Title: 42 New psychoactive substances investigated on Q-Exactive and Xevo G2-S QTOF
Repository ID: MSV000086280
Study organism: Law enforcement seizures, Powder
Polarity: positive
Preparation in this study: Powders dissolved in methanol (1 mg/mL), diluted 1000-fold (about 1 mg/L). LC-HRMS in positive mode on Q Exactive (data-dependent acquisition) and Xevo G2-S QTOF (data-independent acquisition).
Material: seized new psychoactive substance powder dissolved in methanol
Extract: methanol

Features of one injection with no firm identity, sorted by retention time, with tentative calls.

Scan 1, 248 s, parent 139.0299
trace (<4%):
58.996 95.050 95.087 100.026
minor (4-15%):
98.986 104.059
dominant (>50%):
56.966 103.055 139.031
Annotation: Losses from the precursor: HCl to 103.055. Small ions: 103.055 C8H7+. No formula scored well. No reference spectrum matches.

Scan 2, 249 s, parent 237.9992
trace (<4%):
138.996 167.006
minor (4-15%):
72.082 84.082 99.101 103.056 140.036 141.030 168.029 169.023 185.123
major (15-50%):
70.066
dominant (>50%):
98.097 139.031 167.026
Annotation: No formula scored well. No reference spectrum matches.

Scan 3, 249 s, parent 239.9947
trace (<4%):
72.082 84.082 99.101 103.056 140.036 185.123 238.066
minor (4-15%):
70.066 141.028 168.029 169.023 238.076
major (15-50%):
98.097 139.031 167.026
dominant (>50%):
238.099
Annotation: No formula scored well. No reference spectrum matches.

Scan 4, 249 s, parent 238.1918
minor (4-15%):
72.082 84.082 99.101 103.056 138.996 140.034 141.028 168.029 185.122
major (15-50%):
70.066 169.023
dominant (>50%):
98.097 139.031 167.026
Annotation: Small ions: 98.097 C6H12N+, 84.082 C5H10N+, 72.082 C4H10N+, 70.066 C4H8N+. Often a marker: 70.066 (proline immonium); isomers are possible. No formula scored well. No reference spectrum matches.

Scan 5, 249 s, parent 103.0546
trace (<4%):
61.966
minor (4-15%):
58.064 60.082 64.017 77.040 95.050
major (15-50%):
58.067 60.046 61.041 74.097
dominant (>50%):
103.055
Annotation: Small ions: 77.040 C6H5+. No formula scored well. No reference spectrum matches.

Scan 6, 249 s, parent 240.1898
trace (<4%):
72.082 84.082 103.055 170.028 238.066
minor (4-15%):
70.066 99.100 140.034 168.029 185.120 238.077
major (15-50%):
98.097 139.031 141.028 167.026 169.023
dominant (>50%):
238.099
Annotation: No formula scored well. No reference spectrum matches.

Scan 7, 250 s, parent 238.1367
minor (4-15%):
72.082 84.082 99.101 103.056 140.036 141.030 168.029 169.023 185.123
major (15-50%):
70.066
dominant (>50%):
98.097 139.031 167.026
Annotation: Small ions: 98.097 C6H12N+, 84.082 C5H10N+, 72.082 C4H10N+, 70.066 C4H8N+. Often a marker: 70.066 (proline immonium); isomers are possible. No formula scored well. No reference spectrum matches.

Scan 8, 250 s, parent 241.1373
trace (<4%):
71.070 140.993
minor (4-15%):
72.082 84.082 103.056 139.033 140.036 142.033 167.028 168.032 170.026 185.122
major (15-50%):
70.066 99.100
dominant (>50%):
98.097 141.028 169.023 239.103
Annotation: Small ions: 98.097 C6H12N+, 72.082 C4H10N+, 70.066 C4H8N+. Often a marker: 70.066 (proline immonium); isomers are possible. No formula scored well. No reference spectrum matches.

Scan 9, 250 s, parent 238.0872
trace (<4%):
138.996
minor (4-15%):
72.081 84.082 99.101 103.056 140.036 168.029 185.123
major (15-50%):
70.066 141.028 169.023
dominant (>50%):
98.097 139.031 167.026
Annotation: Small ions: 98.097 C6H12N+, 84.082 C5H10N+, 72.081 C4H10N+, 70.066 C4H8N+. Often a marker: 70.066 (proline immonium); isomers are possible. No formula scored well. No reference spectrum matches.

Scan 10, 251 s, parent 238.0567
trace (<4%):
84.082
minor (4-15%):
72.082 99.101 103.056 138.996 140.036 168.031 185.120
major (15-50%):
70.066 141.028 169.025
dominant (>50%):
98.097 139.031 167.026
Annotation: Small ions: 103.056 C8H7+, 70.066 C4H8N+. Often a marker: 70.066 (proline immonium); isomers are possible. No formula scored well. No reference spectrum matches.

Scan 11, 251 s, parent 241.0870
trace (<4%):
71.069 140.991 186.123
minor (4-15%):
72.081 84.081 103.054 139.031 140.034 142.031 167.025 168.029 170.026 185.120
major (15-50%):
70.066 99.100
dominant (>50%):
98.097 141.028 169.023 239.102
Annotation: Small ions: 98.097 C6H12N+, 72.081 C4H10N+, 70.066 C4H8N+. Often a marker: 70.066 (proline immonium); isomers are possible. No formula scored well. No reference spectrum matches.

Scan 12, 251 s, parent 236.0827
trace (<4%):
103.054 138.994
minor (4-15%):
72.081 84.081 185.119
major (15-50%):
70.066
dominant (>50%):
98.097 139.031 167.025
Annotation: Candidate ion formulas, none certain: C13H15ClNO+ 0.67. The first would be C13H14ClNO as [M+H]+. Under C13H15ClNO+: fragment formulas: 167.025 C9H8ClO+, 139.031 C8H8Cl+, 98.097 C6H12N+, 84.081 C5H10N+, 72.081 C4H10N+, 70.066 C4H8N+. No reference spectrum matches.

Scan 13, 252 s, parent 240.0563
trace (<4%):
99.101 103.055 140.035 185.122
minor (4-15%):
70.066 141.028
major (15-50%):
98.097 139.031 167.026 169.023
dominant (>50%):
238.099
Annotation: Small ions: 98.097 C6H12N+, 70.066 C4H8N+. No formula scored well. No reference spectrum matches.

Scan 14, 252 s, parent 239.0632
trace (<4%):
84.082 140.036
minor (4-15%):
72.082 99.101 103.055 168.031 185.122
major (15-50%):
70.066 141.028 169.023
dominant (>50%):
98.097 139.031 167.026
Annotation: Small ions: 72.082 C4H10N+, 70.066 C4H8N+. Often a marker: 70.066 (proline immonium); isomers are possible. No formula scored well. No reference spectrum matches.

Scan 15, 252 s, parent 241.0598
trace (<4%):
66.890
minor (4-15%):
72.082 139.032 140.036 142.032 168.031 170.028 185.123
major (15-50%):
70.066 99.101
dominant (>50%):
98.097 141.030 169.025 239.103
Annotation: Small ions: 72.082 C4H10N+, 70.066 C4H8N+. Often a marker: 70.066 (proline immonium); isomers are possible. No formula scored well. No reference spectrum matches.

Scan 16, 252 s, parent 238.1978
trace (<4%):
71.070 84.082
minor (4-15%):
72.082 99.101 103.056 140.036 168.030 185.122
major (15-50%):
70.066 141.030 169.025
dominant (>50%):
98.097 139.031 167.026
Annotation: No formula scored well. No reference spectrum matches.

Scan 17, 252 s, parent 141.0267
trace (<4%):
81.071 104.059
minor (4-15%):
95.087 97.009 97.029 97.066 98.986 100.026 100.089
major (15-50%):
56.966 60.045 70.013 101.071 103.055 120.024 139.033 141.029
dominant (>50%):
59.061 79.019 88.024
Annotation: Small ions: 79.019 C5H3O+, 60.045 C2H6NO+. No formula scored well. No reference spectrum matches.

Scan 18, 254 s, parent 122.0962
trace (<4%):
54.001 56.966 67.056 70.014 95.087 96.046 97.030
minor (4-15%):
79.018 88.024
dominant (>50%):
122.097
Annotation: Ion formula C8H12N+; adduct and structure open. This scan alone may not settle the call.

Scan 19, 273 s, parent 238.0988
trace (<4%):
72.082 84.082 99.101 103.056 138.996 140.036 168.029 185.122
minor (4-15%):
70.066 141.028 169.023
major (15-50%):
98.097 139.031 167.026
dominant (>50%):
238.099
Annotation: [M+H]+ of C13H16ClNO; best candidate, uncertain: 1-(4-chlorophenyl)-2-pyrrolidin-1-ylpropan-1-one, CC(C(=O)c1ccc(Cl)cc1)N1CCCC1. (p = 0.57).
Structure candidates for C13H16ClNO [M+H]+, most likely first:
- 1-(4-chlorophenyl)-2-pyrrolidin-1-ylpropan-1-one, CC(C(=O)c1ccc(Cl)cc1)N1CCCC1: 0.57
- 1-(3-chlorophenyl)-2-pyrrolidin-1-ylpropan-1-one, CC(C(=O)c1cccc(Cl)c1)N1CCCC1: 0.07
- not listed: 0.36
Peak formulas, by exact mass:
- 238.099: precursor
- 167.026: C9H8ClO+ loss of C4H9N
- 139.031: C8H8Cl+ loss of C5H9NO
- 103.056: C8H7+ loss of C5H10ClNO
- 98.097: C6H12N+ loss of C7H5ClO
- 84.082: C5H10N+ loss of C8H7ClO
- 72.082: C4H10N+ loss of C9H7ClO
- 70.066: C4H8N+ loss of C9H9ClO

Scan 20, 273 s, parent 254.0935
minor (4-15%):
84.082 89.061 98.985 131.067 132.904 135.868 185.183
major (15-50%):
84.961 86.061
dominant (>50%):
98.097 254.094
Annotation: Small ions: 98.097 C6H12N+, 89.061 C4H9O2+, 86.061 C4H8NO+, 84.082 C5H10N+. Candidate ion formulas, none certain: C13H17ClNO2+ 0.36; C14H12N3O2+ 0.10. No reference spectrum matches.

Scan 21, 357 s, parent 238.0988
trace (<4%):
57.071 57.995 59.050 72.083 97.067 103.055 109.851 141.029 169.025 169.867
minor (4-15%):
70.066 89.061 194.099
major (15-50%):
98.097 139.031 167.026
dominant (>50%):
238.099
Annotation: [M+H]+ of C13H16ClNO; best candidate, uncertain: 1-(4-chlorophenyl)-2-pyrrolidin-1-ylpropan-1-one, CC(C(=O)c1ccc(Cl)cc1)N1CCCC1. Class: Organooxygen compounds. (p = 0.57).
Structure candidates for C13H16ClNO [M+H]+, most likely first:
- 1-(4-chlorophenyl)-2-pyrrolidin-1-ylpropan-1-one, CC(C(=O)c1ccc(Cl)cc1)N1CCCC1: 0.57
- 1-(3-chlorophenyl)-2-pyrrolidin-1-ylpropan-1-one, CC(C(=O)c1cccc(Cl)c1)N1CCCC1: 0.07
- not listed: 0.36
Peak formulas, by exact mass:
- 238.099: precursor
- 167.026: C9H8ClO+ loss of C4H9N
- 139.031: C8H8Cl+ loss of C5H9NO
- 103.055: C8H7+ loss of C5H10ClNO
- 98.097: C6H12N+ loss of C7H5ClO
- 70.066: C4H8N+ loss of C9H9ClO
- 59.050: C3H7O+ loss of C10H10ClN
- 57.071: C4H9+ loss of C9H8ClNO

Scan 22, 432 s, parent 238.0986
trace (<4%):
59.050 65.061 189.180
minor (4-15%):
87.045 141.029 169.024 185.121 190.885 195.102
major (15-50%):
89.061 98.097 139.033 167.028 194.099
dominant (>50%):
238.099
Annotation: Ion formula probably C13H17ClNO+. This spectrum alone may not be enough to confirm it.
